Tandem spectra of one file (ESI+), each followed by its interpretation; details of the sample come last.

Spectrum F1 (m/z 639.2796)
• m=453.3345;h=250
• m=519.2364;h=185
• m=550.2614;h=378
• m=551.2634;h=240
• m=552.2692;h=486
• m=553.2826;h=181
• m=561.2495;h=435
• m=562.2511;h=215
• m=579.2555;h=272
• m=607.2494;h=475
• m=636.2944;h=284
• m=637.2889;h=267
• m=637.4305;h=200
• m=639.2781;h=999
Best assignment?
Ion formula probably C35H43O11+. tR 7.6 min.

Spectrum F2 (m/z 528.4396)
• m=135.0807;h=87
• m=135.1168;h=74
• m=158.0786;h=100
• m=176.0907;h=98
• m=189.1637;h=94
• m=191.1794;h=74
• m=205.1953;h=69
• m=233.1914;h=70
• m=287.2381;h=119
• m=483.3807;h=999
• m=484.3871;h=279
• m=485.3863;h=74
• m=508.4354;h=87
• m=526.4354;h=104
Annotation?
Ion formula probably C34H58NO3+. Estimated probability 0.83. tR 8.8 min.
Fragment ions: m/z 483.3807 C32H51O3+ loss of C2H7N; m/z 287.2381 C20H31O+; m/z 205.1953 C15H25+; m/z 191.1794 C14H23+; m/z 189.1637 C14H21+; m/z 135.1168 C10H15+; m/z 135.0807 C9H11O+

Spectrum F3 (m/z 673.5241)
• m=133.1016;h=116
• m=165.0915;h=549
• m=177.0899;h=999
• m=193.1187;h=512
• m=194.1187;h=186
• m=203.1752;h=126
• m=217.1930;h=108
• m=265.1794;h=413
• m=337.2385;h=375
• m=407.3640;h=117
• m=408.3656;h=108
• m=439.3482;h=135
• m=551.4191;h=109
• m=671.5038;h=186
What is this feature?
Small ions: 165.0915 C10H13O2+, 133.1016 C10H13+. tR 9.6 min.

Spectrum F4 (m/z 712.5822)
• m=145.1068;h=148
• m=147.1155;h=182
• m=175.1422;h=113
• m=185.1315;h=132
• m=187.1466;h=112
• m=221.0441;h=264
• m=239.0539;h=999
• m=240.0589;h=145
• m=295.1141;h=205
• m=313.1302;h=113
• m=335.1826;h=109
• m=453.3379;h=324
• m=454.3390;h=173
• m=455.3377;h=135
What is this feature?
Unassigned. tR 9.8 min.

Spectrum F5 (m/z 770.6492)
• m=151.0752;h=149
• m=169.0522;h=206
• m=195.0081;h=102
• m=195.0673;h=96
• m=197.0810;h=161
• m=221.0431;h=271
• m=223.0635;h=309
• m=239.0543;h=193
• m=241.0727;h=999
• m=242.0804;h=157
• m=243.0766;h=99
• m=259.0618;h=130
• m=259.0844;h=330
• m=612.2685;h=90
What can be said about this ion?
Ion formula probably C45H88NO8+. tR 11.0 min.

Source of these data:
Organism: Atta texana
Acquired on: maXis
Setting: fungus garden layer D
Material: fungus garden
Extract: dichloromethane-methanol (2:1)
Method: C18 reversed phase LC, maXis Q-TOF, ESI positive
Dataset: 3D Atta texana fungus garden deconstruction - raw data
